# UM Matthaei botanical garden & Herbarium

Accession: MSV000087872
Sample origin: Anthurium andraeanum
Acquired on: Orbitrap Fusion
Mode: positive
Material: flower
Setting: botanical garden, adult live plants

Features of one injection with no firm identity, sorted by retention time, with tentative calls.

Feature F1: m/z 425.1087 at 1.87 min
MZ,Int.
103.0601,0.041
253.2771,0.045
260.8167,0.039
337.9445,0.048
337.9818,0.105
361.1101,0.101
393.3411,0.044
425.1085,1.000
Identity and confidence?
Tentative composition C19H21O11+. This scan alone may not settle the call.

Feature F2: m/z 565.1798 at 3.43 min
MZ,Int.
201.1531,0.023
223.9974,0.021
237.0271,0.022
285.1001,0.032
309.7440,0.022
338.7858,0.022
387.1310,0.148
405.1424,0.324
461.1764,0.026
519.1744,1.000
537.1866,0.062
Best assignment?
Neutral losses: CH2O2 to 519.1744. Formula candidates: C27H30N2NaO10+ (score 0.17, explains 81%).

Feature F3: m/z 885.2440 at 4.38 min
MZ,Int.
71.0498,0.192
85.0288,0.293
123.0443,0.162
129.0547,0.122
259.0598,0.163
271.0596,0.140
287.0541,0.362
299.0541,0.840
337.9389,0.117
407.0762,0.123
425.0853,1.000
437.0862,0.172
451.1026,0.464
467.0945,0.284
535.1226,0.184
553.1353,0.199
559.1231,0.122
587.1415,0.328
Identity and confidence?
Ion C42H45O21+, likely [M+H]+ of C42H44O21; structure open. Class: Flavonoids.
Peaks: m/z 587.1415 C28H27O14+; m/z 559.1231 C30H23O11+; m/z 553.1353 C28H25O12+; m/z 535.1226 C28H23O11+; m/z 451.1026 C24H19O9+; m/z 437.0862 C23H17O9+; m/z 425.0853 C22H17O9+; m/z 407.0762 C22H15O8+; m/z 299.0541 C16H11O6+; m/z 287.0541 C15H11O6+; m/z 271.0596 C15H11O5+; m/z 259.0598 C14H11O5+; m/z 129.0547 C6H9O3+; m/z 123.0443 C7H7O2+; m/z 85.0288 C4H5O2+; m/z 71.0498 C4H7O+
